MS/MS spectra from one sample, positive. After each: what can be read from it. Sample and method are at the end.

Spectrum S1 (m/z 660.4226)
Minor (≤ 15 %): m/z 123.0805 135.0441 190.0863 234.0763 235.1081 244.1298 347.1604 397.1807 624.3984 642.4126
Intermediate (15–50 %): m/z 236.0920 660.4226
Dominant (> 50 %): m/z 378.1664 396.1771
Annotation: Best ion formula, uncertain: C36H58N3O8+. Eluted at 8.6 min.
Peak formulas, by exact mass: m/z 660.4226 C36H58N3O8+ precursor | m/z 642.4126 C36H56N3O7+ | m/z 396.1771 C18H26N3O7+ | m/z 378.1664 C18H24N3O6+ | m/z 347.1604 C18H23N2O5+ | m/z 244.1298 C10H18N3O4+ | m/z 236.0920 C12H14NO4+ | m/z 235.1081 C12H15N2O3+ | m/z 234.0763 C12H12NO4+ | m/z 190.0863 C11H12NO2+ | m/z 135.0441 C8H7O2+ | m/z 123.0805 C8H11O+

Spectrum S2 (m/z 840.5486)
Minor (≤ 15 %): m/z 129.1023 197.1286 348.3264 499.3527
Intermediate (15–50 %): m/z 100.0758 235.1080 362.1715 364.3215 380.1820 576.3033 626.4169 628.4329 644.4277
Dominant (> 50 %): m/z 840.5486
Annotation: Best ion formula, uncertain: C46H74N5O9+. Eluted at 8.9 min.
Peak formulas, by exact mass: m/z 840.5486 C46H74N5O9+ precursor | m/z 644.4277 C36H58N3O7+ | m/z 628.4329 C36H58N3O6+ | m/z 626.4169 C36H56N3O6+ | m/z 576.3033 C28H42N5O8+ | m/z 499.3527 C30H47N2O4+ | m/z 380.1820 C18H26N3O6+ | m/z 364.3215 C23H42NO2+ | m/z 362.1715 C18H24N3O5+ | m/z 348.3264 C23H42NO+ | m/z 235.1080 C12H15N2O3+ | m/z 197.1286 C10H17N2O2+ | m/z 100.0758 C5H10NO+

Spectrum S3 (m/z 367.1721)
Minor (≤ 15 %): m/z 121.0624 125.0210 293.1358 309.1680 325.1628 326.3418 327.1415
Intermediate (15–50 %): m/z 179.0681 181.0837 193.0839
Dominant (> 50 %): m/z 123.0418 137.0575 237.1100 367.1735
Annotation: Likely formula C17H28O7 ([M+Na]+, ion C17H28NaO7+). Eluted at 8.9 min.
Peak formulas, by exact mass: m/z 367.1735 C17H28NaO7+ precursor | m/z 327.1415 C14H24NaO7+ | m/z 325.1628 C15H26NaO6+ | m/z 309.1680 C15H26NaO5+ | m/z 293.1358 C14H22NaO5+ | m/z 237.1100 C11H18NaO4+ | m/z 193.0839 C9H14NaO3+ | m/z 181.0837 C8H14NaO3+ | m/z 179.0681 C8H12NaO3+ | m/z 137.0575 C6H10NaO2+ | m/z 125.0210 C4H6NaO3+ | m/z 123.0418 C5H8NaO2+ | m/z 121.0624 C6H10NaO+

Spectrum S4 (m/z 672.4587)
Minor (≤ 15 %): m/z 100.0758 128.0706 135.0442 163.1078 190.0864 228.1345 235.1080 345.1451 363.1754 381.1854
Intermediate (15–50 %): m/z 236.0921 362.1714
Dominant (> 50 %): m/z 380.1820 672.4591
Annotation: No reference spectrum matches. Ranked ion formulas (unconfirmed): C38H62N3O7+ (score 0.82, explains 94%). If right, neutral C38H61N3O7, [M+H]+. If C38H62N3O7+: fragments: 380.1820 C18H26N3O6+, 362.1714 C18H24N3O5+, 236.0921 C12H14NO4+, 235.1080 C12H15N2O3+, 190.0864 C11H12NO2+, 135.0442 C8H7O2+, 100.0758 C5H10NO+. Eluted at 9.1 min.

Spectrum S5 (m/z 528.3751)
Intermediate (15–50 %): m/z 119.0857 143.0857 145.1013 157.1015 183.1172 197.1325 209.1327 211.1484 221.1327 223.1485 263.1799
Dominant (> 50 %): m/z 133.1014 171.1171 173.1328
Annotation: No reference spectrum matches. Ranked ion formulas (unconfirmed): C25H54NO10+ (score 0.45, explains 96%). Small ions: 173.1328 C13H17+, 171.1171 C13H15+, 157.1015 C12H13+, 145.1013 C11H13+, 143.0857 C11H11+, 133.1014 C10H13+, 119.0857 C9H11+. Eluted at 9.9 min.

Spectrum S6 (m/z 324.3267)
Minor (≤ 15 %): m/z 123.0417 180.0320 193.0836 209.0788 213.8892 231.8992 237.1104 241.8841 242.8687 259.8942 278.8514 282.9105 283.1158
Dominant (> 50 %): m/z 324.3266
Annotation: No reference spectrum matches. Formula: undetermined. Eluted at 10.8 min.

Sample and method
Organism: Mycobacterium sp. BK558
MS platform: Q Exactive
Preparation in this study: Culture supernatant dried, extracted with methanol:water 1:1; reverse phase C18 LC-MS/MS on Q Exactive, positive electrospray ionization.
Strain: Mycobacterium sp. BK558
Extract: methanol-water (1:1)
Material: culture supernatant
Medium: R2A
Method: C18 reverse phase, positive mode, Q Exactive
Data set: Populus trees 153 microbial isolates
Tags: Populus tree, Plant-microbiome
